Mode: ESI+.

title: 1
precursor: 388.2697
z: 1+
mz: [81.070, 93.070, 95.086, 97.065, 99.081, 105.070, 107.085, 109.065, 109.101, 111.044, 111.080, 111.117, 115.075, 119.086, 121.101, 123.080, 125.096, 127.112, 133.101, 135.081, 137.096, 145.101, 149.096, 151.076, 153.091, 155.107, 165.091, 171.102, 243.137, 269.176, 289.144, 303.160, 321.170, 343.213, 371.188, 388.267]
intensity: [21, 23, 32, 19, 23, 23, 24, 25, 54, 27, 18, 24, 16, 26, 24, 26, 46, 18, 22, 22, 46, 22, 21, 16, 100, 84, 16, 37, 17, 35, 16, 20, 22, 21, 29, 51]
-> Formula candidates: C20H38NO6+ (score 0.85, explains 95%). Under C20H38NO6+: main product ions: 269.176 C15H25O4+, 171.102 C9H15O3+, 165.091 C10H13O2+, 155.107 C9H15O2+, 153.091 C9H13O2+, 151.076 C9H11O2+, 149.096 C10H13O+, 145.101 C11H13+, 137.096 C9H13O+, 135.081 C9H11O+, 133.101 C10H13+, 127.112 C8H15O+, 125.096 C8H13O+, 123.080 C8H11O+, 121.101 C9H13+, 119.086 C9H11+, 115.075 C6H11O2+, 111.117 C8H15+, 111.080 C7H11O+, 111.044 C6H7O2+, 109.101 C8H13+, 109.065 C7H9O+, 107.085 C8H11+, 105.070 C8H9+, 99.081 C6H11O+, 97.065 C6H9O+, 95.086 C7H11+, 93.070 C7H9+, 81.070 C6H9+. RT 8.3 min.

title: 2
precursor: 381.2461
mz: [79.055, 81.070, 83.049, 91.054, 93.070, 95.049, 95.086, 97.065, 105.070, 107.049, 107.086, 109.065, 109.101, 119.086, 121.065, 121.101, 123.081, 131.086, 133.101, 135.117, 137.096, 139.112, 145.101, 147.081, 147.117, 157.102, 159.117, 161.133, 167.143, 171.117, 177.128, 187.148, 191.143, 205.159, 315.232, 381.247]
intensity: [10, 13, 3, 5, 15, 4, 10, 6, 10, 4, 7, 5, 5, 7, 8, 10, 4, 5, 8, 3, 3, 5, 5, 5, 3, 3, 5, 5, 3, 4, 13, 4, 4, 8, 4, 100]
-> Formula candidates: C22H37O3S+ (score 0.54, explains 100%). Under C22H37O3S+: fragments: 315.232 C21H31O2+, 205.159 C14H21O+, 191.143 C13H19O+, 187.148 C14H19+, 177.128 C12H17O+, 171.117 C13H15+, 167.143 C11H19O+, 161.133 C12H17+, 159.117 C12H15+, 157.102 C12H13+, 147.117 C11H15+, 147.081 C10H11O+, 145.101 C11H13+, 139.112 C9H15O+, 137.096 C9H13O+, 135.117 C10H15+, 133.101 C10H13+, 131.086 C10H11+, 123.081 C8H11O+, 121.101 C9H13+, 121.065 C8H9O+, 119.086 C9H11+, 109.101 C8H13+, 109.065 C7H9O+, 107.086 C8H11+, 107.049 C7H7O+, 105.070 C8H9+, 97.065 C6H9O+, 95.086 C7H11+, 95.049 C6H7O+, 93.070 C7H9+, 91.054 C7H7+, 83.049 C5H7O+, 81.070 C6H9+, 79.055 C6H7+. RT 8.0 min.

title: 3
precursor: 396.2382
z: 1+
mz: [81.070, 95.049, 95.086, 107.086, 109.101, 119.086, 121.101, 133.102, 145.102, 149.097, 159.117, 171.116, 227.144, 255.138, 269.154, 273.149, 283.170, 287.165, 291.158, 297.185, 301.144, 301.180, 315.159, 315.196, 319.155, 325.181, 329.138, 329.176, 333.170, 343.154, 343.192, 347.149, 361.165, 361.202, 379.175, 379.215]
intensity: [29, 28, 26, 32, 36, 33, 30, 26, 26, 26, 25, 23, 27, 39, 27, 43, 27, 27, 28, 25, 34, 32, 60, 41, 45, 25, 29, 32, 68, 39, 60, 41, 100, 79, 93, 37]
ann: ["C6H9+", "C6H7O+", "C7H11+", "C8H11+", "C8H13+", "C9H11+", "C9H13+", "C10H13+", "C11H13+", "C10H13O+", "C12H15+", "C13H15+", null, null, "C18H21O2+", null, "C19H23O2+", "C18H23O3+", null, "C20H25O2+ loss of CH9NO4", "C18H21O4+ loss of C3H13NO2", "C19H25O3+ loss of C2H9NO3", "C19H23O4+ loss of C2H11NO2", "C20H27O3+ loss of CH7NO3", "C18H23O5+ loss of C3H11NO", "C21H25O3+ loss of H9NO3", null, null, "C19H25O5+ loss of C2H9NO", null, "C21H27O4+ loss of 2 H2O + NH3", null, null, "C21H29O5+ loss of H2O + NH3", null, null]
-> Likely formula C21H30O6 ([M+NH4]+, ion C21H34NO6+). RT 7.9 min.

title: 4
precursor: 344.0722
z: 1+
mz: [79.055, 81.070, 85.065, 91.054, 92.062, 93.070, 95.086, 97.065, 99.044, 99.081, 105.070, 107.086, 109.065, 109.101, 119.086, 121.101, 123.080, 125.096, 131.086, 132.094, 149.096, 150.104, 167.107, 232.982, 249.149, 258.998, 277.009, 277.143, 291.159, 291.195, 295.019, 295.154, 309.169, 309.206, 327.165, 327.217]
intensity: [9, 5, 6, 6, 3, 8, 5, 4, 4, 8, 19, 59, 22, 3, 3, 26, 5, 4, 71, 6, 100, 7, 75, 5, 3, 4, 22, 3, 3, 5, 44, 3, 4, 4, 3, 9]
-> Formula candidates: C15H19ClNO4S+ (score 0.11, explains 94%). Fragments with one fitting formula: 131.086 C10H11+, 123.080 C8H11O+, 121.101 C9H13+, 109.065 C7H9O+, 107.086 C8H11+, 105.070 C8H9+, 99.081 C6H11O+, 93.070 C7H9+, 91.054 C7H7+, 85.065 C5H9O+, 79.055 C6H7+. RT 8.2 min.

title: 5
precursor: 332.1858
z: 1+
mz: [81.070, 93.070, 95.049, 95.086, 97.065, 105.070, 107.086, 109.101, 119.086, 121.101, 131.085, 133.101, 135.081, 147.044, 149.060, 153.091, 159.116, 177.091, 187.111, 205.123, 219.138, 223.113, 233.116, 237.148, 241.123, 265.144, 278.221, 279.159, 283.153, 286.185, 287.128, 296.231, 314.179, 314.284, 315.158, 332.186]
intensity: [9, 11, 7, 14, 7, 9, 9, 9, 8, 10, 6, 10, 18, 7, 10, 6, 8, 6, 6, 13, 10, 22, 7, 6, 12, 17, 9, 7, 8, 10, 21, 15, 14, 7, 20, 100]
ann: ["C6H9+", "C7H9+", "C6H7O+", "C7H11+", "C6H9O+", "C8H9+", "C8H11+", "C8H13+", "C9H11+", "C9H13+", "C10H11+", "C10H13+", "C9H11O+", "C9H7O2+", "C9H9O2+", "C9H13O2+", "C12H15+", "C11H13O2+", "C13H15O+", "C13H17O2+", "C14H19O2+", null, null, null, "C16H17O2+ loss of C3H9NO2", "C15H21O4+ loss of C4H5N", null, "C16H23O4+ loss of C3H3N", null, null, "C17H19O4+ loss of C2H7N", null, null, null, null, "C19H26NO4+ (precursor)"]
-> Composition C19H26NO4+; not identified further. RT 8.2 min.

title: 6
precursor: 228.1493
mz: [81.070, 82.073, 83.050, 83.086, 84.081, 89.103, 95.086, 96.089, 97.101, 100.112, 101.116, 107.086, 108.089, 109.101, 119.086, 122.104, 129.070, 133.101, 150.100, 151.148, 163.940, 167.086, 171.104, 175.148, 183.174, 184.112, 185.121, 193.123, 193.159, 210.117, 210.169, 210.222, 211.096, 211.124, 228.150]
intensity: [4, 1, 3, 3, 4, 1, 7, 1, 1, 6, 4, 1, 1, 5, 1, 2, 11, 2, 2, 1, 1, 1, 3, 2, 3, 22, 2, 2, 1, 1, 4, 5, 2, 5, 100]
ann: ["C6H9+", null, null, "C6H11+", "C5H10N+", null, "C7H11+", null, "C7H13+", "C6H14N+", null, "C8H11+", null, "C8H13+", "C9H11+", null, "C10H9+ loss of C4H9N3", "C10H13+ loss of C4H5N3", null, null, null, "C13H11+ loss of CH7N3", "C12H13N+•", null, null, "C13H14N+ loss of CH4N2", "C13H15N+•", null, null, null, null, null, null, "C14H15N2+ loss of NH3", "C14H18N3+ (precursor)"]
-> Likely formula C14H17N3 ([M+H]+, ion C14H18N3+). RT 8.0 min.

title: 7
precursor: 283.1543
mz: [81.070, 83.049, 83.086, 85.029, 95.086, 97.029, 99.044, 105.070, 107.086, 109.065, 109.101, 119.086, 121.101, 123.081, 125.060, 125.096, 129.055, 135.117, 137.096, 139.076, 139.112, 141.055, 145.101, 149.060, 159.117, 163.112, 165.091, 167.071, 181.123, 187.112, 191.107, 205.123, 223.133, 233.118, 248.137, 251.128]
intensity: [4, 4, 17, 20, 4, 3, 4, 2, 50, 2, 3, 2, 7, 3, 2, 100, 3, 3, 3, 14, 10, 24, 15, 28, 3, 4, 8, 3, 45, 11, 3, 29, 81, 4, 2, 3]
ann: [null, "C5H7O+", "C6H11+", "C4H5O2+", null, null, null, null, "C8H11+", null, null, null, "C9H13+", null, null, "C8H13O+", null, null, null, "C8H11O2+", "C9H15O+", "C7H9O3+", "C11H13+", "C9H9O2+", null, "C11H15O+", "C10H13O2+", null, "C11H17O2+", "C13H15O+ loss of C2H8O4", null, "C13H17O2+ loss of C2H6O3", "C13H19O3+ loss of C2H4O2", null, null, null]
-> Likely formula C15H22O5 ([M+H]+, ion C15H23O5+). RT 8.1 min.

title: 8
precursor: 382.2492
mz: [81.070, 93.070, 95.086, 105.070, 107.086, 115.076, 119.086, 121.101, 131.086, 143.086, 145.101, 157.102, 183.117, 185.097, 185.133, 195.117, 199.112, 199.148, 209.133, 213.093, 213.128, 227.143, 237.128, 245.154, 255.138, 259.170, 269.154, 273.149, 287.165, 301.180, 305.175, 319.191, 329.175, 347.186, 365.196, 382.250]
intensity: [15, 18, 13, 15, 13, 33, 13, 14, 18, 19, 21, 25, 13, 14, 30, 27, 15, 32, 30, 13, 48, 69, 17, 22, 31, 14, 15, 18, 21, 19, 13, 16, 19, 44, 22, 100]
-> Probably not a sample metabolite as such: calcium adduct ion, CaC17H39N2O3Na+. RT 8.0 min.

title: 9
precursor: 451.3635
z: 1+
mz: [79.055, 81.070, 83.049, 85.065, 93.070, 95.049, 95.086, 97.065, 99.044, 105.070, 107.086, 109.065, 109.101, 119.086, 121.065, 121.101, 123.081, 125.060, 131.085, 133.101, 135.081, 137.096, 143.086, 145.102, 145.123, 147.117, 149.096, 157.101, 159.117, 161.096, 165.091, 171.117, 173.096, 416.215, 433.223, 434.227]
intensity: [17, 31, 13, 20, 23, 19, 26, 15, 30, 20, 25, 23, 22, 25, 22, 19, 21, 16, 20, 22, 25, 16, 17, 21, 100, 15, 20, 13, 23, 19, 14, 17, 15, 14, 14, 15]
ann: ["C6H7+", "C6H9+", "C5H7O+", "C5H9O+", "C7H9+", "C6H7O+", "C7H11+", "C6H9O+", "C5H7O2+", "C8H9+", "C8H11+", "C7H9O+", "C8H13+", "C9H11+", "C8H9O+", "C9H13+", "C8H11O+", "C7H9O2+", "C10H11+", "C10H13+", "C9H11O+", "C9H13O+", "C11H11+", "C11H13+", "C8H17O2+", "C11H15+", "C10H13O+", "C12H13+", "C12H15+", "C11H13O+", "C10H13O2+", "C13H15+", "C12H13O+", null, null, null]
-> Ion formula probably C24H51O7+. A better scan would help confirm this. RT 8.3 min.

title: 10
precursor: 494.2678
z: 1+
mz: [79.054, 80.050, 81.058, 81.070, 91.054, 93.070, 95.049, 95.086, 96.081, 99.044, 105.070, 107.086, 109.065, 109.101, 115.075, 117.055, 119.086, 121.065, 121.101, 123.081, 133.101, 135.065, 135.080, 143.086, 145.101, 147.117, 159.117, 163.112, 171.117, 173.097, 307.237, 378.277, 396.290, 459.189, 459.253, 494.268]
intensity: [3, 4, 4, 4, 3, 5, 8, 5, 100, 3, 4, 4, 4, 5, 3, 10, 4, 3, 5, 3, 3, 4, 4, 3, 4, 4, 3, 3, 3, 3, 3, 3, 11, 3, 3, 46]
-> Formula candidates: C26H41NO6P+ (score 0.18, explains 100%). Neutral losses: H3PO4 to 396.290. Fragments with one fitting formula: 117.055 C5H9O3+, 96.081 C6H10N+, 95.086 C7H11+, 95.049 C6H7O+, 93.070 C7H9+. RT 7.9 min.

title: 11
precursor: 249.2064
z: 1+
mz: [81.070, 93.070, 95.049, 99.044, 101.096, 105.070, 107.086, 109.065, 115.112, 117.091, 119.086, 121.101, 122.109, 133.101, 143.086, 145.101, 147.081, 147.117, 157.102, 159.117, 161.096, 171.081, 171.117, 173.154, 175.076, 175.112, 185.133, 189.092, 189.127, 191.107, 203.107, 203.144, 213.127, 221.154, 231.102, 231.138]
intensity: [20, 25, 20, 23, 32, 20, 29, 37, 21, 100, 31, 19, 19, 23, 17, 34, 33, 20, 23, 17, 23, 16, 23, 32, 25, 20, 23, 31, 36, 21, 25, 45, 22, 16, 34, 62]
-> Ion formula probably C13H29O4+. A better scan would help confirm this. RT 8.1 min.

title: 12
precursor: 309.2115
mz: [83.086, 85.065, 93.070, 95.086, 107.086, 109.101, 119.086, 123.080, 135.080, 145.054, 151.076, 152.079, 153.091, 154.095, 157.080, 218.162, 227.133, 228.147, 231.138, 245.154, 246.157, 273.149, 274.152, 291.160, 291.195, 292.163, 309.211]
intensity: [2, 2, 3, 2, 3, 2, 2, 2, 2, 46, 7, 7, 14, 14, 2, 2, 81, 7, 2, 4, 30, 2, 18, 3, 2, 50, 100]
ann: [null, null, "C7H9+", null, "C8H11+", null, null, null, null, "C4H9N4S+", null, null, null, null, null, null, "C10H19N4S+ loss of C6H10", null, null, null, null, null, null, null, null, null, "C16H29N4S+ (precursor)"]
-> Ion formula probably C16H29N4S+. RT 8.3 min.

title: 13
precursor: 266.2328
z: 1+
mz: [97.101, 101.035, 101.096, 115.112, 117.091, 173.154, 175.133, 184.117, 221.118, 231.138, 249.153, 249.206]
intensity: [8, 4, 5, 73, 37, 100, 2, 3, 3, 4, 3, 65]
ann: ["C7H13+", null, "C6H13O+", "C7H15O+", "C6H13O2+", "C10H21O2+ loss of C3H11NO2", null, null, null, null, null, "C13H29O4+ loss of NH3"]
-> Likely Tri(propylene glycol) butyl ether, CCCCOCC(C)OCC(C)OCC(C)O (C13H28O4, [M+NH4]+). Likely class: Organooxygen compounds. RT 8.2 min.
Candidates for C13H28O4 [M+NH4]+, with the chance of each: 70% Tri(propylene glycol) butyl ether, CCCCOCC(C)OCC(C)OCC(C)O | 8% 3-[3-(3-butoxypropoxy)propoxy]propan-1-ol, CCCCOCCCOCCCOCCCO | 22% not listed

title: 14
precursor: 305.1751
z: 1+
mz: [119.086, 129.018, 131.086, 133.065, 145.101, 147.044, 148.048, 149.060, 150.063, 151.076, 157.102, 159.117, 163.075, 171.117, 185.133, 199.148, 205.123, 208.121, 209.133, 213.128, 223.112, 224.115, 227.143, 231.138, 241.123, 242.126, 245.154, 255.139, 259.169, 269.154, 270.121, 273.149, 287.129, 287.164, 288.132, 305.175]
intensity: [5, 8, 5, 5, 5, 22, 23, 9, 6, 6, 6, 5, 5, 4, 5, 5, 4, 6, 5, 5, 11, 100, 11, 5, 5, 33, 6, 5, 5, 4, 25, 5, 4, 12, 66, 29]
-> Composition C18H25O4+; not identified further. A better scan would help confirm this. Much of the strong signal is not assigned to this ion. RT 8.1 min.

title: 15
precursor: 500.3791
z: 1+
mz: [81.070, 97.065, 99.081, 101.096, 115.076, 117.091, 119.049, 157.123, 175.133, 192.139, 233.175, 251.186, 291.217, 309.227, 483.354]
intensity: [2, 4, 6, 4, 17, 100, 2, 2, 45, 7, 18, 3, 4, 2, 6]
ann: [null, null, "C6H11O+", "C6H13O+", "C6H11O2+", "C6H13O2+", null, null, "C9H19O3+", "C12H18NO+", "C12H25O4+", null, null, null, "C24H51O9+ loss of NH3"]
-> Likely PPG (8), CC(O)COC(C)COC(C)COC(C)COC(C)COC(C)COC(C)COC(C)CO (C24H50O9, [M+NH4]+). RT 8.0 min.
Candidates for C24H50O9 [M+NH4]+, with the chance of each: 76% PPG (8), CC(O)COC(C)COC(C)COC(C)COC(C)COC(C)COC(C)COC(C)CO | 5% OCCCOCCCOCCCOCCCOCCCOCCCOCCCOCCCO | 4% CC(O)COC(C)COC(C)COC(C)COCC(C)OCC(C)OCC(C)OCC(C)O | 15% not listed

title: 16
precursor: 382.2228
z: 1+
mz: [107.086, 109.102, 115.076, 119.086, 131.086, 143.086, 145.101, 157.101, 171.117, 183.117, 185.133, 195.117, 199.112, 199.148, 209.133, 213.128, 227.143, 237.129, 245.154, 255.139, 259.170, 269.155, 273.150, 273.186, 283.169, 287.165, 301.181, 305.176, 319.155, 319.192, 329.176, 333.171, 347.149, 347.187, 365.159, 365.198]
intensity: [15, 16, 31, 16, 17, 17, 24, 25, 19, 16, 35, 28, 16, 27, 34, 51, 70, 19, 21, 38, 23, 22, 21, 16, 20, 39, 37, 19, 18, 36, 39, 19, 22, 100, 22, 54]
ann: ["C8H11+", "C8H13+", "C6H11O2+", "C9H11+", "C10H11+", "C11H11+", "C11H13+", "C12H13+", "C13H15+", "C14H15+", "C14H17+", "C15H15+", "C14H15O+", "C15H19+", "C16H17+", null, null, null, "C16H21O2+", "C17H19O2+", "C17H23O2+", "C18H21O2+", "C17H21O3+", "C18H25O2+", "C19H23O2+ loss of CH9NO4", "C18H23O3+ loss of C2H9NO3", null, "C18H25O4+ loss of C2H7NO2", "C18H23O5+ loss of C2H9NO", null, null, null, null, null, null, null]
-> Likely formula C20H28O6 ([M+NH4]+, ion C20H32NO6+). RT 8.1 min.

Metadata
Source given for the study: environmental samples
Acquired on: Q Exactive
Study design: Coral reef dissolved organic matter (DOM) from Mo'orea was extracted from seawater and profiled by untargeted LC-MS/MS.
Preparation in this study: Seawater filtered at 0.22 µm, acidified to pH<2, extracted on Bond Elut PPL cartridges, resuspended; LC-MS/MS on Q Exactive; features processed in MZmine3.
Method: Q Exactive LC-MS/MS, PPL extract
Setting: coral reef, Mo'orea
Material: seawater DOM (PPL extract)
Study: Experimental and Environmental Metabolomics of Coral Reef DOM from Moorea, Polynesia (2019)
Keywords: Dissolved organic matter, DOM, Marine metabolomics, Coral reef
